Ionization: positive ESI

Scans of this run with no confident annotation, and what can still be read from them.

dict(spectrum="S1", charge="1+", pepmass=463.3770, rtS=281, peak_mz=np.array([69.0703, 81.0700, 83.0857, 91.8892, 93.0700, 95.0855, 109.1015, 121.1015, 123.1172, 133.1018, 135.1172, 137.1329, 149.0963, 149.1329, 150.0996, 151.0759, 161.0964, 163.1119, 165.0913, 175.1119, 189.1277, 190.1309, 203.1432, 271.2064, 395.0810, 401.2319, 427.3572, 441.0611]), relInt=np.array([4, 8, 2, 3, 3, 7, 6, 3, 4, 2, 4, 4, 100, 3, 13, 3, 2, 3, 5, 16, 60, 10, 9, 4, 2, 3, 3, 2]), label=["C5H9+", "C6H9+", "", "", "", "C7H11+", "C8H13+", "", "", "", "C10H15+", "", "C10H13O+", "", "", "", "", "", "C10H13O2+", "C12H15O+", "C13H17O+", "", "C14H19O+", "", "", "", "", ""])
Annotation: C29H51O4+; most likely C29H50O4 as [M+H]+. No structure assigned. (p = 0.85)

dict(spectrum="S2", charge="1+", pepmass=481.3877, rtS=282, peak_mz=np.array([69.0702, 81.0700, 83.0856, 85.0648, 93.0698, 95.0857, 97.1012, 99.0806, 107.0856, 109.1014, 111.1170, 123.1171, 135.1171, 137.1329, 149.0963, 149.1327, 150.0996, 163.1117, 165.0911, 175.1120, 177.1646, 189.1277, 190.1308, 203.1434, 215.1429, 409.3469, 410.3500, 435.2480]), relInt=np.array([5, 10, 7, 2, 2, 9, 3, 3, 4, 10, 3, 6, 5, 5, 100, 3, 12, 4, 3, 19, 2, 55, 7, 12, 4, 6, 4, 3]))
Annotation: Fragments with one fitting formula: 149.0963 C10H13O+, 123.1171 C9H15+, 109.1014 C8H13+, 95.0857 C7H11+, 83.0856 C6H11+, 81.0700 C6H9+, 69.0702 C5H9+. Candidate ion formulas, none certain: C29H53O5+ (88% of fragment height).

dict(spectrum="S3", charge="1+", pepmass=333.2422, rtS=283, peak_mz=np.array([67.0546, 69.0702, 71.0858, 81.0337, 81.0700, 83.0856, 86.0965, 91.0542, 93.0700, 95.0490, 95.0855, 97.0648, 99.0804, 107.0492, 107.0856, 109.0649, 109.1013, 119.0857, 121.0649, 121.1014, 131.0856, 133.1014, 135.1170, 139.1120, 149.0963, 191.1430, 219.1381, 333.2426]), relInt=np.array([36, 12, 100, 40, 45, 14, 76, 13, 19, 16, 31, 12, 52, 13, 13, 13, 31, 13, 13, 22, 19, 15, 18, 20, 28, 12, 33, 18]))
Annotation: Fragments with one fitting formula: 149.0963 C10H13O+, 139.1120 C9H15O+, 135.1170 C10H15+, 133.1014 C10H13+, 131.0856 C10H11+, 121.1014 C9H13+, 121.0649 C8H9O+, 119.0857 C9H11+, 109.1013 C8H13+, 109.0649 C7H9O+, 107.0856 C8H11+, 107.0492 C7H7O+, 99.0804 C6H11O+, 97.0648 C6H9O+, 95.0855 C7H11+, 95.0490 C6H7O+, 93.0700 C7H9+, 91.0542 C7H7+, 86.0965 C5H12N+, 83.0856 C6H11+, 81.0700 C6H9+, 81.0337 C5H5O+, 71.0858 C5H11+, 69.0702 C5H9+, 67.0546 C5H7+. Commonly read as 86.0965 (leucine or isoleucine immonium), though other structures fit.

dict(spectrum="S4", charge="1+", pepmass=427.3560, rtS=293, peak_mz=np.array([67.0547, 69.0702, 79.0544, 81.0338, 81.0702, 90.9769, 91.8880, 91.8905, 95.0857, 98.9844, 105.0702, 107.0860, 109.1015, 119.0859, 121.1014, 123.1172, 135.0808, 135.1172, 143.0860, 149.0962, 150.1001, 155.0104, 165.0911, 175.1120, 189.1280, 361.2321, 409.3452, 427.3566]), relInt=np.array([8, 11, 8, 18, 17, 7, 9, 8, 11, 10, 7, 8, 16, 8, 11, 9, 14, 8, 8, 100, 10, 32, 9, 15, 24, 7, 9, 10]), label=["C5H7+", "C5H9+", "C6H7+", "C5H5O+", "C6H9+", "", "", "", "C7H11+", "", "C8H9+", "C8H11+", "C8H13+", "C9H11+", "C9H13+", "C9H15+", "C9H11O+", "C10H15+", "C11H11+", "C10H13O+", "", "", "C10H13O2+", "C12H15O+", "C13H17O+", "", "", "C29H47O2+ (precursor)"])
Annotation: Tentative composition C29H47O2+. This scan alone may not settle the call. (p = 0.78)

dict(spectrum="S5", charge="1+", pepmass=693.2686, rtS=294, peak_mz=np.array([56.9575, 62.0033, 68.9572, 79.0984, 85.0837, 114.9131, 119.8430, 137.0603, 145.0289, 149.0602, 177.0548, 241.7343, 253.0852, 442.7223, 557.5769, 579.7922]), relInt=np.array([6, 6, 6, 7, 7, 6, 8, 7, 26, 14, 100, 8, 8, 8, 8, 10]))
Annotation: Fragments with one fitting formula: 137.0603 C8H9O2+. Candidate ion formulas, none certain: C41H41O10+ (40% of fragment height).

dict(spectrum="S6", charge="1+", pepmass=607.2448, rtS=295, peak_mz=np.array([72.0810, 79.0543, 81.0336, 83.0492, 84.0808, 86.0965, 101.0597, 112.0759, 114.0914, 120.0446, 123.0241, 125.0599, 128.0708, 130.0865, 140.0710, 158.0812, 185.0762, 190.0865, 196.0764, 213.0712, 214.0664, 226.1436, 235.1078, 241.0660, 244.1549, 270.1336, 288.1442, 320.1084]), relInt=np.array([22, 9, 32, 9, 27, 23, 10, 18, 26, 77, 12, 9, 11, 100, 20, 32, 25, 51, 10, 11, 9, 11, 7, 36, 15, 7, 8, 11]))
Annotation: Fragments with one fitting formula: 158.0812 C7H12NO3+, 140.0710 C7H10NO2+, 130.0865 C6H12NO2+, 128.0708 C6H10NO2+, 125.0599 C7H9O2+, 114.0914 C6H12NO+, 112.0759 C6H10NO+, 101.0597 C5H9O2+, 86.0965 C5H12N+, 84.0808 C5H10N+, 83.0492 C5H7O+, 81.0336 C5H5O+, 79.0543 C6H7+, 72.0810 C4H10N+. Commonly read as 86.0965 (leucine or isoleucine immonium), 84.0808 (lysine or pipecolate immonium), though other structures fit.

dict(spectrum="S7", charge="1+", pepmass=807.5747, rtS=298, peak_mz=np.array([51.0750, 61.0690, 67.0547, 91.8876, 114.9576, 328.9748, 377.2661, 378.2692, 415.2818, 416.2853, 433.2923, 454.1448, 529.1000, 714.6053]), relInt=np.array([1, 1, 1, 2, 1, 2, 31, 4, 100, 29, 3, 2, 2, 2]), label=["", "", "", "", "", "", "C21H38NaO4+", "", "C24H40NaO4+", "", "", "", "", ""])
Annotation: Tentative composition C48H80NaO8+. (p = 0.89)

dict(spectrum="S8", charge="1+", pepmass=372.3107, rtS=299, peak_mz=np.array([67.0546, 79.0544, 81.0336, 81.0700, 93.0699, 95.0856, 105.0701, 107.0857, 109.1013, 113.0599, 119.0857, 121.1013, 123.1169, 131.0858, 133.1016, 135.1172, 145.1013, 147.1170, 149.0961, 149.1325, 159.1168, 161.1325, 245.2259, 283.2421, 301.2526, 302.2558, 313.2138, 355.2637]), relInt=np.array([52, 13, 16, 80, 31, 100, 15, 22, 48, 28, 20, 44, 33, 16, 22, 27, 22, 18, 14, 21, 14, 14, 17, 21, 61, 15, 77, 26]), label=["C5H7+", "C6H7+", "C5H5O+", "C6H9+", "C7H9+", "C7H11+", "C8H9+", "C8H11+", "C8H13+", "C6H9O2+", "C9H11+", "C9H13+", "C9H15+", "C10H11+", "C10H13+", "C10H15+", "C11H13+", "C11H15+", "C10H13O+", "C11H17+", "C12H15+", "C12H17+", "C18H29+ (C3H13NO4 lost)", "C21H31+ (H11NO4 lost)", "C21H33O+ (H9NO3 lost)", "", "", ""])
Annotation: C21H42NO4+; most likely C21H38O4 as [M+NH4]+. No structure assigned. (p = 0.89)

dict(spectrum="S9", charge="1+", pepmass=529.3531, rtS=305, peak_mz=np.array([81.0700, 95.0492, 95.0855, 100.0757, 105.0699, 107.0856, 109.1013, 111.0805, 119.0858, 121.1013, 123.0806, 135.1171, 145.1013, 147.1172, 159.1168, 161.1326, 173.1328, 174.0917, 187.1485, 249.1074, 251.1235, 277.1024, 279.1173, 362.1190, 376.1703, 380.1298, 394.1813, 396.2326]), relInt=np.array([23, 40, 47, 28, 30, 30, 24, 35, 41, 51, 29, 24, 35, 25, 26, 24, 24, 25, 33, 36, 31, 72, 31, 34, 53, 22, 100, 21]), label=["C6H9+", "C6H7O+", "C7H11+", "", "C8H9+", "C8H11+", "C8H13+", "C7H11O+", "C9H11+", "C9H13+", "C8H11O+", "C10H15+", "C11H13+", "C11H15+", "C12H15+", "C12H17+", "C13H17+", "", "C14H19+", "", "", "", "C22H15+", "", "", "", "", ""])
Annotation: Tentative composition C32H49O6+. (p = 0.59).
Candidates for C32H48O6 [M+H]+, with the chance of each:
- Alisol C monoacetate, CC(=O)OC(CC(C)C1=C2CC(O)C3C4(C)CCC(=O)C(C)(C)C4CCC3(C)C2(C)CC1=O)C1OC1(C)C 43%
- not listed 57%

dict(spectrum="S10", charge="1+", pepmass=479.3723, rtS=311, peak_mz=np.array([69.0470, 69.0702, 81.0701, 91.8881, 95.0856, 109.1014, 149.0962, 149.1328, 157.1484, 162.9018, 163.0757, 165.0912, 166.0942, 175.1119, 184.9746, 189.0914, 189.1280, 205.1225, 244.8746, 245.7523, 291.2690, 339.2534, 349.2338, 424.1028, 425.3414, 438.1473, 439.1512, 440.1553]), relInt=np.array([2, 3, 4, 3, 5, 9, 24, 2, 2, 2, 3, 100, 9, 2, 2, 3, 3, 14, 2, 3, 3, 2, 2, 2, 3, 14, 7, 3]), label=["", "", "C6H9+", "", "C7H11+", "C8H13+", "C10H13O+", "", "", "", "", "C10H13O2+", "", "", "", "", "", "C13H17O2+", "", "", "", "", "", "", "", "", "", ""])
Annotation: C29H51O5+; most likely C29H50O5 as [M+H]+. No structure assigned. Likely class: Prenol lipids. (p = 0.79).
Candidates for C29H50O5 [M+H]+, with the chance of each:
- Cc1c(C)c2c(c(C)c1O)CCC(C)(CCCC(C)CCCC(C)(O)CCC(O)C(C)(C)O)O2 30%
- CCC(O)C(O)CCC(C)(O)CCCC(C)CCCC1(C)CCc2c(C)c(O)c(C)c(C)c2O1 7%
- Cc1c(C)c2c(c(C)c1O)CCC(C)(CCCC(CO)CCCC(CO)CCCC(C)CO)O2 6%
- Cc1c(C)c(O)c(CCC(C)(O)CCCC(C)CCCC(C)CCCC(C)C(=O)O)c(C)c1O (in silico) 3%
- not listed 54%

dict(spectrum="S11", charge="1+", pepmass=571.3604, rtS=312, peak_mz=np.array([90.9767, 91.8887, 112.0757, 169.0621, 233.1755, 250.1026, 257.2140, 277.3388, 286.1423, 292.1499, 375.2486, 441.0650, 454.2085, 454.2384, 553.3513, 554.3538, 571.3610]), relInt=np.array([8, 15, 8, 7, 6, 12, 7, 7, 9, 7, 7, 8, 8, 17, 80, 16, 100]), label=["", "", "", "C10H10NaO+", "C12H25O4+", "", "", "", "C14H22O6+•", "", "", "", "", "", "C32H50NaO6+ (H2O lost)", "", "C32H52NaO7+ (precursor)"])
Annotation: Tentative composition C32H52NaO7+. (p = 0.80)

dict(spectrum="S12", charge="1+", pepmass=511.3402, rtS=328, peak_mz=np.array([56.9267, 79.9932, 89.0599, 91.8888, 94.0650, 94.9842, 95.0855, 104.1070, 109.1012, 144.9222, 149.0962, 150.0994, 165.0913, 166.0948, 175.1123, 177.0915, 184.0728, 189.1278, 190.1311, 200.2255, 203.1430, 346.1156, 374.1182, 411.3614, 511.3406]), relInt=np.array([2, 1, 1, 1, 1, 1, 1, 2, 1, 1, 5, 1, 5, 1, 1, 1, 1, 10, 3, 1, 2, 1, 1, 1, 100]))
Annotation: Fragments with one fitting formula: 165.0913 C10H13O2+, 149.0962 C10H13O+, 109.1012 C8H13+, 104.1070 C5H14NO+, 95.0855 C7H11+, 94.0650 C6H8N+, 89.0599 C4H9O2+. Commonly read as 104.1070 (choline), though other structures fit.

dict(spectrum="S13", charge="1+", pepmass=464.3731, rtS=329, peak_mz=np.array([57.0341, 69.0703, 75.0444, 81.0703, 83.0859, 91.8895, 95.0857, 97.1013, 109.1015, 110.0604, 119.0862, 123.1173, 149.0963, 150.0996, 163.1123, 165.0550, 165.0912, 175.1122, 177.0919, 189.1278, 190.1315, 195.1388, 203.1434, 265.2169, 307.0091, 383.2960, 401.3049, 402.3084]), relInt=np.array([2, 3, 2, 5, 2, 3, 4, 2, 3, 2, 2, 2, 100, 8, 2, 3, 3, 7, 2, 47, 5, 2, 7, 3, 2, 2, 16, 5]), label=["", "", "", "C6H9+", "", "", "", "", "", "", "", "", "C10H13O+", "", "", "", "", "C12H15O+", "", "C13H17O+", "", "", "C14H19O+", "", "", "", "C26H41O3+ (C2H9NO lost)", ""])
Annotation: C28H50NO4+; most likely C28H46O4 as [M+NH4]+. No structure assigned. Likely class: Prenol lipids. (p = 0.73)

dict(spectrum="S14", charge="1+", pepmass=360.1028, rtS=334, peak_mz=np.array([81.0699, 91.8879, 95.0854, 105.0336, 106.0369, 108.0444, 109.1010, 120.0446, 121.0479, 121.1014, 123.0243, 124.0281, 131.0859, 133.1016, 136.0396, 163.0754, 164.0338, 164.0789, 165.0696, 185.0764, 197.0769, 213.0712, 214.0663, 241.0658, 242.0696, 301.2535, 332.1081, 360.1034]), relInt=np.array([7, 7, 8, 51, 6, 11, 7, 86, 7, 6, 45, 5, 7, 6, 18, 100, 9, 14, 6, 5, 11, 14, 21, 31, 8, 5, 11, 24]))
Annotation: Neutral losses: CO to 332.1081. Fragments with one fitting formula: 133.1016 C10H13+, 131.0859 C10H11+, 121.1014 C9H13+, 109.1010 C8H13+, 108.0444 C6H6NO+, 95.0854 C7H11+, 81.0699 C6H9+.

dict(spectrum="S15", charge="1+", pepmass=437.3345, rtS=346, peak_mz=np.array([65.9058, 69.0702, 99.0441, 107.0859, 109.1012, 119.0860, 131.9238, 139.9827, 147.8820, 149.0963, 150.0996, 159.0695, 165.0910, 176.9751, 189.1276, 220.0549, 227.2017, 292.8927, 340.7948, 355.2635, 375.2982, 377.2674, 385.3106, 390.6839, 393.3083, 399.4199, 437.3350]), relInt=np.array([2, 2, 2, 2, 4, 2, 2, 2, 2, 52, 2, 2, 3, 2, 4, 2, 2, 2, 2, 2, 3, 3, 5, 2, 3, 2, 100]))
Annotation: Fragments with one fitting formula: 149.0963 C10H13O+, 109.1012 C8H13+.
